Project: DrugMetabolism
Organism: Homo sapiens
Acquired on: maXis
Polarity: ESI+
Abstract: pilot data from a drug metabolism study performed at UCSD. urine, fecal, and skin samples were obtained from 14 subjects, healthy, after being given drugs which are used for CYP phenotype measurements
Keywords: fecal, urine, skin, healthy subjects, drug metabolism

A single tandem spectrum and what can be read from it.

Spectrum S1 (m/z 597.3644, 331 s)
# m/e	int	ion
391.2007	100	C24H27N2O3+
393.1960	46
597.3654	34	precursor
392.1970	20	C23H26N3O3+
279.2298	20	C18H31O2+
337.1669	17	C19H21N4O2+
373.1997	17	C22H29O5+
374.2012	16
558.4604	15
394.1948	13	C19H28N3O6+
339.1603	13	C21H23O4+
281.2630	11
577.4791	11
370.1962	11
405.3673	10
561.4954	10
576.4662	10
131.0829	10
Assignment: Ion formula probably C33H49N4O6+. The call may need more than this one scan. Estimated probability 0.59.
Chance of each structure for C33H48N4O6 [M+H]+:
  29% Stercobilinogen, CCC1C(=O)NC(Cc2[nH]c(Cc3[nH]c(CC4NC(=O)C(C)C4CC)c(C)c3CCC(=O)O)c(CCC(=O)O)c2C)C1C
  71% other
